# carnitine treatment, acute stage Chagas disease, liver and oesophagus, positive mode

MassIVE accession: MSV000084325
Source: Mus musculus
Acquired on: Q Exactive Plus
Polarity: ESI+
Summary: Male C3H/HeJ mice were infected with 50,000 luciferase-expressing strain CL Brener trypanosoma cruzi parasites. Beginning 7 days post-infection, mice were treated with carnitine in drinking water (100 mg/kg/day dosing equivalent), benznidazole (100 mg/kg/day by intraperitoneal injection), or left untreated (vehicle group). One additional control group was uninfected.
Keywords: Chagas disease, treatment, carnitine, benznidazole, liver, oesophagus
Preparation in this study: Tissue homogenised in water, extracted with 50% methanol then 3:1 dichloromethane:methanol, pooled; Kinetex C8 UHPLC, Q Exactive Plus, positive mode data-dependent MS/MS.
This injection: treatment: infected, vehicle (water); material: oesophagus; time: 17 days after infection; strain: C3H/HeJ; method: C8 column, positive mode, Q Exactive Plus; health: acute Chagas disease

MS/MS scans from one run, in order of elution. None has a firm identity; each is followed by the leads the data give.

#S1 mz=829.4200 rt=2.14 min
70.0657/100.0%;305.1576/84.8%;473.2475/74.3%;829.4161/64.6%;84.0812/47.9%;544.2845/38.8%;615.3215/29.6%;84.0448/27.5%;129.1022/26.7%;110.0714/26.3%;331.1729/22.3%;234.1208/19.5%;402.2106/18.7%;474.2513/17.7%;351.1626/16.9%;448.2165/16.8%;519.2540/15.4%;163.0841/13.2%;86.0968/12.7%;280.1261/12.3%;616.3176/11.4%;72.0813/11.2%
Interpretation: Low-mass fragments fit 110.0714 C5H8N3+, 86.0968 C5H12N+, 84.0812 C5H10N+, 84.0448 C4H6NO+, 72.0813 C4H10N+, 70.0657 C4H8N+.

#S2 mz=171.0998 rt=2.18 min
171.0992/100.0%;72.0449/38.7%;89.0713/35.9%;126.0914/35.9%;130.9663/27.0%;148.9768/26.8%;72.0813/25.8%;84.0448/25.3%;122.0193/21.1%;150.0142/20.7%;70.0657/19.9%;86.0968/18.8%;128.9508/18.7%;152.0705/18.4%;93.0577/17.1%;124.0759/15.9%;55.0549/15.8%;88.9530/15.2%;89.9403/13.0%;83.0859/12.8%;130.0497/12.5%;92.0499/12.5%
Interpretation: Ion formula probably C12H12N+. The selected precursor is its M+1 isotope peak.

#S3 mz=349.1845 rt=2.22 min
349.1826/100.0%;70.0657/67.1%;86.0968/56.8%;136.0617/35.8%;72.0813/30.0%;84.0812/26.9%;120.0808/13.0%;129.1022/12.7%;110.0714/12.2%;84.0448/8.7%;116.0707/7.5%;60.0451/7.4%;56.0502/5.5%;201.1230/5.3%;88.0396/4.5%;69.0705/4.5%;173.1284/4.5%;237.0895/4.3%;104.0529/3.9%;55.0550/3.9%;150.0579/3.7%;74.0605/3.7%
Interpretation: Low-mass fragments fit 120.0808 C8H10N+, 116.0707 C5H10NO2+, 110.0714 C5H8N3+, 88.0396 C3H6NO2+, 86.0968 C5H12N+, 84.0812 C5H10N+, 84.0448 C4H6NO+, 74.0605 C3H8NO+, 72.0813 C4H10N+, 70.0657 C4H8N+, 69.0705 C5H9+, 60.0451 C2H6NO+, 56.0502 C3H6N+, 55.0550 C4H7+.

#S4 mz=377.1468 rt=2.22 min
377.1445/100.0% precursor;70.0657/71.2% C4H8N+;243.0871/61.6%;86.0968/31.4% C5H12N+;84.0812/29.9% C5H10N+;72.0813/27.7% C4H10N+;172.0866/22.1% C10H10N3+;129.1022/18.7% C6H13N2O+;120.0808/17.1% C8H10N+;110.0714/14.6% C5H8N3+;216.0764/14.3% C11H10N3O2+;69.0340/13.0% C4H5O+;84.0449/9.7% C4H6NO+;244.0907/7.2%;57.0342/6.2% C3H5O+;88.0397/5.6% C3H6NO2+;198.0659/5.0% C11H8N3O+;99.0444/4.8% C5H7O2+;56.0502/4.6% C3H6N+;200.0824/4.5% C11H10N3O+;185.0919/4.1% C8H13N2O3+;187.1072/4.0% C8H15N2O3+
Interpretation: [M+H]+ of C17H20N4O6, probably Riboflavin, Cc1cc2nc3c(=O)[nH]c(=O)nc-3n(CC(O)C(O)C(O)CO)c2cc1C. Likely class: Pteridines and derivatives. Estimated probability 0.88.
Candidates for C17H20N4O6 [M+H]+, with the chance of each: Riboflavin, Cc1cc2nc3c(=O)[nH]c(=O)nc-3n(CC(O)C(O)C(O)CO)c2cc1C: 88% | not listed: 12%

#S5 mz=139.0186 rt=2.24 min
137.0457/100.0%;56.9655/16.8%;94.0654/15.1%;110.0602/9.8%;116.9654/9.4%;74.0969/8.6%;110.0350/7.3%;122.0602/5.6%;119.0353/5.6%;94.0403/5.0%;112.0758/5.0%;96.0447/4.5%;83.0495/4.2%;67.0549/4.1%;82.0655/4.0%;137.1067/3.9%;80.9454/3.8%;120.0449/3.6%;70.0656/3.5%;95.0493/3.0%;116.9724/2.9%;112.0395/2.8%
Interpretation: Likely inorganic or metal-containing ion. A better scan would help confirm this. Estimated probability 0.74.

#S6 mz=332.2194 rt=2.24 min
72.0813/100.0% C4H10N+;201.1231/50.6% C9H17N2O3+;74.0605/45.1% C3H8NO+;173.1282/37.2% C8H17N2O2+;86.0968/33.5% C5H12N+;233.1490/29.3% C10H21N2O4+ (C5H9NO lost);128.1069/21.0% C7H14NO+;70.0656/13.1% C4H8N+;132.1019/11.5% C6H14NO2+;55.0549/9.4% C4H7+;84.0813/8.7% C5H10N+;56.0502/7.7% C3H6N+;120.0808/6.2% C8H10N+;84.0448/5.9% C4H6NO+;129.1021/4.9% C6H13N2O+;202.1266/4.8%;187.1438/4.7% C9H19N2O2+;314.2061/4.4%;110.0715/4.2% C5H8N3+;332.2173/3.7% precursor;73.0846/3.7%;58.0658/3.5%
Interpretation: Ion C15H30N3O5+, likely [M+H]+ of C15H29N3O5; structure open. Estimated probability 0.96.
Candidates for C15H29N3O5 [M+H]+, with the chance of each: Leu-Thr-Val, CC(C)CC(N)C(=O)NC(C(=O)NC(C(=O)O)C(C)C)C(C)O: 7% | Val-Thr-Leu, CC(C)CC(NC(=O)C(NC(=O)C(N)C(C)C)C(C)O)C(=O)O: 7% | not listed: 86%

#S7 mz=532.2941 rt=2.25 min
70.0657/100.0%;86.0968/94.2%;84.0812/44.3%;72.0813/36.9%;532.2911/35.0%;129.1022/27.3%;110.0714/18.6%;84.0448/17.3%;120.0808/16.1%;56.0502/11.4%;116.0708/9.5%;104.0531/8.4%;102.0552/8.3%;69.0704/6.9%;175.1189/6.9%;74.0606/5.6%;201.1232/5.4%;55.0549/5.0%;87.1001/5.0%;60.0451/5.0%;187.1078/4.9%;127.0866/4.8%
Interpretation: Low-mass fragments fit 120.0808 C8H10N+, 116.0708 C5H10NO2+, 110.0714 C5H8N3+, 102.0552 C4H8NO2+, 86.0968 C5H12N+, 84.0812 C5H10N+, 84.0448 C4H6NO+, 74.0606 C3H8NO+, 72.0813 C4H10N+, 70.0657 C4H8N+, 69.0704 C5H9+, 56.0502 C3H6N+, 55.0549 C4H7+.

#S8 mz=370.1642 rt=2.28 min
229.1429/100.0% C12H21O4+;70.0657/68.2% C4H8N+;109.1013/66.4% C8H13+;67.0548/50.8% C5H7+;86.0968/45.4% C5H12N+;84.0812/37.8% C5H10N+;129.1021/26.7%;352.1509/26.2% C14H27NO7P+ (H2O lost);72.0813/23.3% C4H10N+;120.0808/21.7% C8H10N+;81.0703/21.1% C6H9+;95.0858/20.2% C7H11+;110.0714/17.5%;147.1167/17.3% C11H15+;309.1088/15.6% C12H22O7P+ (C2H7NO lost);62.0607/14.5% C2H8NO+;173.1170/12.7% C9H17O3+;334.1400/12.6%;161.1322/11.8% C12H17+;230.1463/11.6%;105.0700/11.2% C8H9+;83.0859/11.0% C6H11+
Interpretation: A weak lead: LPE 9:1;O, C14H28NO8P, [M+H]+. A better scan would help confirm this. Estimated probability 0.79.

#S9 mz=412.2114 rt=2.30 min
184.0732/100.0% C5H15NO4P+;104.1072/89.3% C5H14NO+;86.0968/66.3% C5H12N+;412.2084/41.3% precursor;70.0657/33.1% C4H8N+;124.9998/25.9% C2H6O4P+;110.0714/18.7%;60.0814/13.9% C3H10N+;84.0812/13.7% C5H10N+;120.0808/11.0% C8H10N+;72.0813/9.9% C4H10N+;129.1022/7.7%;109.1013/7.1% C8H13+;67.0548/7.0% C5H7+;185.0769/5.0%;394.1978/5.0% C17H33NO7P+ (H2O lost);84.0448/4.9% C4H6NO+;56.0502/4.2% C3H6N+;105.1104/4.1%;71.0735/4.0%;87.1001/3.5%;136.0617/3.1%
Interpretation: Ion formula probably C17H35NO8P+. Estimated probability 0.53.

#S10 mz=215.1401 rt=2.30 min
154.1224/100.0% C9H16NO+ (CH3NO2 lost);95.0858/76.7% C7H11+;81.0703/49.8% C6H9+;67.0548/45.0% C5H7+;172.1329/44.2% C9H18NO2+ (HNCO lost);109.1013/34.2% C8H13+;56.0502/30.6% C3H6N+;161.1322/29.1%;69.0704/27.6% C5H9+;55.0549/25.5% C4H7+;91.0546/24.3% C7H7+;93.0702/22.7% C7H9+;70.0657/22.6% C4H8N+;119.0856/21.9% C9H11+ (CH8N2O3 lost);137.0960/20.4% C9H13O+ (CH6N2O2 lost);179.1428/20.4%;105.0701/19.2% C8H9+;86.0968/18.5% C5H12N+;72.0813/16.8% C4H10N+;198.1125/16.1% C10H16NO3+ (NH3 lost);97.0650/15.9% C6H9O+;71.0497/15.7% C4H7O+
Interpretation: [M+H]+ of C10H18N2O3; best candidate, uncertain: Dethiobiotin, CC1NC(=O)NC1CCCCCC(=O)O. A better scan would help confirm this. Estimated probability 0.65.
Candidates for C10H18N2O3 [M+H]+, with the chance of each: Dethiobiotin, CC1NC(=O)NC1CCCCCC(=O)O: 65% | not listed: 35%

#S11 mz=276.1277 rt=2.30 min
276.1258/100.0% precursor;70.0657/20.9% C4H8N+;120.0809/19.8% C8H10N+;212.1101/19.8% C11H18NOS+ (CH2O2 + H2O lost);93.0702/17.9% C7H9+;154.1225/16.7% C9H16NO+;56.0502/15.4% C3H6N+;86.0063/15.3% C3H4NS+;132.0113/15.0% C4H6NO2S+;97.0110/14.4% C5H5S+;58.9957/13.9% C2H3S+;258.1154/13.0% C12H20NO3S+ (H2O lost);109.1014/12.7% C8H13+;230.1204/12.6% C11H20NO2S+ (CH2O2 lost);67.0548/12.3% C5H7+;91.0546/10.4% C7H7+;69.0704/9.6% C5H9+;86.9903/9.2% C3H3OS+;79.0547/8.7% C6H7+;81.0704/7.6% C6H9+;76.0221/7.4% C2H6NS+;95.0859/7.3% C7H11+
Interpretation: [M+H]+ of C12H21NO4S; best candidate, uncertain: 2-(7-carboxyheptyl)-1,3-thiazolidine-4-carboxylic acid, O=C(O)CCCCCCCC1NC(C(=O)O)CS1. Estimated probability 0.69.
Candidates for C12H21NO4S [M+H]+, with the chance of each: 2-(7-carboxyheptyl)-1,3-thiazolidine-4-carboxylic acid, O=C(O)CCCCCCCC1NC(C(=O)O)CS1: 69% | not listed: 31%

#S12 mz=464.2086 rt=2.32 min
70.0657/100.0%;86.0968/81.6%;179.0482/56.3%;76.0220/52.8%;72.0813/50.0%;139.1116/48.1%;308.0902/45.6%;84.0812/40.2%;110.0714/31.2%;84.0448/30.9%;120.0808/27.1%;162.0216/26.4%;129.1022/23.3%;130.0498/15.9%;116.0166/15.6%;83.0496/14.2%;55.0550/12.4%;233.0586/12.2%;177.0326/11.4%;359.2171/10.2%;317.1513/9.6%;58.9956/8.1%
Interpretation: Low-mass fragments fit 130.0498 C5H8NO3+, 120.0808 C8H10N+, 110.0714 C5H8N3+, 86.0968 C5H12N+, 84.0812 C5H10N+, 84.0448 C4H6NO+, 83.0496 C5H7O+, 72.0813 C4H10N+, 70.0657 C4H8N+, 55.0550 C4H7+.

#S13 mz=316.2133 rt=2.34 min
316.2111/100.0% precursor;81.0703/83.7% C6H9+;99.0807/83.1% C6H11O+;86.0968/50.6% C5H12N+;299.1132/49.8%;85.0288/48.6% C4H5O2+;228.1128/16.6%;70.0657/16.1% C4H8N+;214.0972/15.1%;72.0813/12.9% C4H10N+;60.0814/11.6% C3H10N+;67.0548/10.8% C5H7+;205.0972/10.1%;84.0812/9.8% C5H10N+;188.0701/9.6%;159.0913/9.1%;79.0547/8.7% C6H7+;139.1117/8.1% C9H15O+;109.1013/8.0% C8H13+;69.0704/7.5% C5H9+;93.0702/7.5% C7H9+;91.0545/6.6% C7H7+
Interpretation: Ion formula probably C16H30NO5+. A better scan would help confirm this. Estimated probability 0.73.

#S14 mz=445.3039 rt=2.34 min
86.0968/100.0% C5H12N+;233.1491/54.7% C10H21N2O4+;72.0813/51.1% C4H10N+;74.0605/39.5% C3H8NO+;185.1646/26.0% C10H21N2O+;213.1594/19.4% C11H21N2O2+;70.0657/18.3% C4H8N+;76.0220/13.4%;179.0483/12.3%;314.2064/10.7% C15H28N3O4+;84.0812/10.2% C5H10N+;84.0448/10.0% C4H6NO+;132.1018/9.9% C6H14NO2+;139.1116/9.3% C9H15O+;56.0502/7.5% C3H6N+;427.2904/7.2% C21H39N4O5+ (H2O lost);308.0899/7.0%;129.1022/6.7% C6H13N2O+;215.1386/6.3% C10H19N2O3+;162.0217/6.2%;234.1523/6.0%;271.0596/5.9%
Interpretation: Ion C21H41N4O6+, likely [M+H]+ of C21H40N4O6; structure open. A better scan would help confirm this. Estimated probability 0.80.

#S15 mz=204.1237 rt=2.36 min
60.0450/100.0% C2H6NO+;86.0968/62.6% C5H12N+;187.0785/41.5%;100.1124/41.1% C6H14N+;118.0652/40.0% C8H8N+ (CH10O4 lost);130.0651/31.9%;188.0697/29.3%;81.0703/28.4% C6H9+;160.0755/26.1%;146.0598/24.3%;58.9957/23.9%;158.1172/20.6% C8H16NO2+ (CH2O2 lost);170.0598/16.1%;85.0288/15.5% C4H5O2+;158.0995/15.3%;86.9903/12.8%;55.0549/12.5% C4H7+;132.0807/11.7% C9H10N+ (H8O4 lost);84.0448/8.7% C4H6NO+;76.0220/8.3%;115.0581/7.8%;105.0008/7.7%
Interpretation: Ion formula probably C9H18NO4+. Estimated probability 0.85.

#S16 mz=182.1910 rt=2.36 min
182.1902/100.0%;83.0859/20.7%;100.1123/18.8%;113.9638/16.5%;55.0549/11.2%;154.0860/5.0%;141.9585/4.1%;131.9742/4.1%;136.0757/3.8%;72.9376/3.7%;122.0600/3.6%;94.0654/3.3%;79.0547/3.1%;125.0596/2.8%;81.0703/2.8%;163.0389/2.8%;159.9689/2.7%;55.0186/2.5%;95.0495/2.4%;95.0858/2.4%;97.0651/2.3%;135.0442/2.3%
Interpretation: The ion is C12H24N+.

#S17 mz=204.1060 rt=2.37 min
60.0450/100.0% C2H6NO+;86.0968/45.5% C5H12N+;118.0652/36.8% C8H8N+ (CH10O2S lost);187.0784/34.3% C9H15O2S+ (NH3 lost);100.1124/32.9% C6H14N+;188.0698/31.9%;204.1046/30.9% precursor;130.0651/28.4%;160.0754/28.1%;146.0599/23.5%;81.0703/22.7% C6H9+;170.0596/17.2%;58.9956/16.7% C2H3S+;85.0288/16.0% C4H5O2+;158.1172/13.9% C8H16NO2+ (CH2S lost);158.0994/11.3% C8H16NS+ (CH2O2 lost);184.1328/10.8%;84.0447/10.5% C4H6NO+;55.0549/10.2% C4H7+;86.9902/9.4% C3H3OS+;126.0549/8.9% C6H8NO2+ (C3H10S lost);132.0807/8.3% C9H10N+ (H8O2S lost)
Interpretation: Ion C9H18NO2S+, likely [M+H]+ of C9H17NO2S; structure open. Likely class: Carboxylic acids and derivatives. A better scan would help confirm this. Estimated probability 0.89.
Candidates for C9H17NO2S [M+H]+, with the chance of each: 2-pentyl-1,3-thiazolidine-4-carboxylic acid, CCCCCC1NC(C(=O)O)CS1: 33% | 2-pentan-2-yl-1,3-thiazolidine-4-carboxylic acid, CCCC(C)C1NC(C(=O)O)CS1: 5% | not listed: 62%

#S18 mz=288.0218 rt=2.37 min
156.0111/100.0% C6H6NO2S+;108.0445/76.2% C6H6NO+;92.0498/45.9% C6H6N+;157.0147/17.1%;158.0065/15.9%;68.0500/11.0% C4H6N+;109.0478/10.8%;65.0391/10.4% C5H5+;110.0602/10.0% C6H8NO+;93.0530/7.1%;132.0136/6.2%;286.0228/6.1%;288.0198/4.0% precursor;79.0183/2.1%;80.0499/2.0%
Interpretation: [M+H]+ of C10H10ClN3O3S; best candidate, uncertain: Cc1onc(NS(=O)(=O)c2ccc(N)cc2)c1Cl. A better scan would help confirm this. Estimated probability 0.54.
Candidates for C10H10ClN3O3S [M+H]+, with the chance of each: Cc1onc(NS(=O)(=O)c2ccc(N)cc2)c1Cl: 54% | not listed: 46%

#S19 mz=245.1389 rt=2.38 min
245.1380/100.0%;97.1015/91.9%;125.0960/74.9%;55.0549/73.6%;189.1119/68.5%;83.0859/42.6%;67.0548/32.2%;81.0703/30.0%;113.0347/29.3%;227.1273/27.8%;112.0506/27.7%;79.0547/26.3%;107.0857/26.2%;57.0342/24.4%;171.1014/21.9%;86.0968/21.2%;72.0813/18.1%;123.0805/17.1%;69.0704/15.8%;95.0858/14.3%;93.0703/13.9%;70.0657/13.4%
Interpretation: Formula candidates: C13H17N4O+, score 0.30. Losses from the precursor: C6H10O5 to 83.0859. Low-mass fragments fit 112.0506 C4H6N3O+, 107.0857 C8H11+, 97.1015 C7H13+, 95.0858 C7H11+, 93.0703 C7H9+, 86.0968 C5H12N+, 83.0859 C6H11+, 81.0703 C6H9+, 79.0547 C6H7+, 72.0813 C4H10N+, 70.0657 C4H8N+, 69.0704 C5H9+, 67.0548 C5H7+, 57.0342 C3H5O+, 55.0549 C4H7+.

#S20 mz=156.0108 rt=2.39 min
108.0445/100.0% C6H6NO+ (OS lost);92.0498/73.5% C6H6N+ from *c1ccc(N)cc1;65.0392/48.2% C5H5+ (CHNO2S lost);110.0602/33.5%;68.0500/22.4% C4H6N+ (C2O2S lost);113.9637/16.0% C3NO2S+ (C3H6 lost);115.9641/15.2%;72.9376/12.3%;74.9380/9.5%;156.0111/8.6% precursor;80.0499/8.5% C5H6N+ (CO2S lost);109.0479/6.7%;112.0758/6.6%;110.0712/6.0%;154.0862/5.6%;109.1014/5.2%;70.0657/5.1%;67.0548/5.1%;131.9742/4.3%;93.0531/4.3%;96.0446/4.3% C5H6NO+ (COS lost);128.0705/4.1%
Interpretation: [M+H-H2O]+ of C6H7NO3S, probably Sulfanilic acid, Nc1ccc(S(=O)(=O)O)cc1. Estimated probability 0.78.
Candidates for C6H7NO3S [M+H-H2O]+, with the chance of each: Sulfanilic acid, Nc1ccc(S(=O)(=O)O)cc1: 78% | 6-iminocyclohexa-1,4-diene-1-sulfonic acid, N=C1C=CCC=C1S(=O)(=O)O: 7% | 1H-azepine-3-sulfonic acid, O=S(=O)(O)C1=CNC=CC=C1: 4% | not listed: 11%

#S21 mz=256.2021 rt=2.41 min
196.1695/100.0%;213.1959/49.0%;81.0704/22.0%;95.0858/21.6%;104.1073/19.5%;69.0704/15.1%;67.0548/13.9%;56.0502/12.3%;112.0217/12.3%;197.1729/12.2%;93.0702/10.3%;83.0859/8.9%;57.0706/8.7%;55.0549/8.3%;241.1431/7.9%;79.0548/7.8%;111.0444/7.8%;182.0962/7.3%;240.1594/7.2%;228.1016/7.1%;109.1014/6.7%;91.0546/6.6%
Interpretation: Formula candidates: C13H26N3O2+, score 0.24. Losses from the precursor: HNCO to 213.1959. Low-mass fragments fit 111.0444 C6H7O2+, 109.1014 C8H13+, 104.1073 C5H14NO+, 95.0858 C7H11+, 93.0702 C7H9+, 91.0546 C7H7+, 83.0859 C6H11+, 81.0704 C6H9+, 79.0548 C6H7+, 69.0704 C5H9+, 67.0548 C5H7+, 57.0706 C4H9+, 56.0502 C3H6N+, 55.0549 C4H7+.

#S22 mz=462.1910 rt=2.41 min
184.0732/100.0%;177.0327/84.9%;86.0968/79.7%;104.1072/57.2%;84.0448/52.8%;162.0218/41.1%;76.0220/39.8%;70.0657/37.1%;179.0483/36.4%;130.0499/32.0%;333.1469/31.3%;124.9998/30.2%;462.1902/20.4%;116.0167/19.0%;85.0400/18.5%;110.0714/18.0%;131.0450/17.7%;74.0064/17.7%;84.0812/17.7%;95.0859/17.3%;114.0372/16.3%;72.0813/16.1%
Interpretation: Formula candidates: C19H32N3O8S+, score 0.10. Low-mass fragments fit 130.0499 C5H8NO3+, 110.0714 C5H8N3+, 104.1072 C5H14NO+, 95.0859 C7H11+, 86.0968 C5H12N+, 85.0400 C3H5N2O+, 84.0812 C5H10N+, 84.0448 C4H6NO+, 72.0813 C4H10N+, 70.0657 C4H8N+.
